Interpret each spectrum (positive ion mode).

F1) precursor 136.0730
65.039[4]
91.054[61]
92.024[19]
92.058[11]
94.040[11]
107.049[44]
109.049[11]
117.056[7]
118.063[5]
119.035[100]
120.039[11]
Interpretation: The ion is C8H10NO+. Estimated probability 0.91. RT 21 s.
Peaks:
- 107.049 C7H7O+ (CH3N lost)
- 91.054 C7H7+ (CH3NO lost)
- 65.039 C5H5+ (C3H5NO lost)

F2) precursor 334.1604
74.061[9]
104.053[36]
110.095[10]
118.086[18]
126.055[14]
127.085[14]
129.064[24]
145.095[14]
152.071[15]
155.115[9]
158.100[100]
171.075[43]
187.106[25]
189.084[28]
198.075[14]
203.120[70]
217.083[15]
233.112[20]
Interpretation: The ion is C13H24N3O7+. Estimated probability 1.00. RT 28 s.
Peaks:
- 233.112 C9H17N2O5+
- 198.075 C9H12NO4+
- 189.084 C7H13N2O4+
- 187.106 C8H15N2O3+
- 171.075 C7H11N2O3+
- 155.115 C8H15N2O+
- 152.071 C8H10NO2+
- 145.095 C6H13N2O2+
- 129.064 C5H9N2O2+
- 127.085 C6H11N2O+
- 126.055 C6H8NO2+
- 118.086 C5H12NO2+
- 110.095 C7H12N+

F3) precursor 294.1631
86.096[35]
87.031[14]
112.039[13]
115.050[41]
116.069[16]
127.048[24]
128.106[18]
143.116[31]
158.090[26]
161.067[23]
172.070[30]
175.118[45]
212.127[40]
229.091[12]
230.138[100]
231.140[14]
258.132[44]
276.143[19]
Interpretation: Small ions: 116.069 C5H10NO2+, 86.096 C5H12N+. RT 25 s.

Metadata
Source given for the study: food metagenome
MS platform: maXis
Run details: method: C18 reverse phase UHPLC, ESI positive, Bruker maXis impact HD; material: Sweet_potato_baked_peel_eaten_fat_added_in_cooking; setting: solid material, frozen; extract: ethanol-water (19:1); food category: food_source_plant
Data set: GFOP - Food - Beverage - Data set 1
Accession: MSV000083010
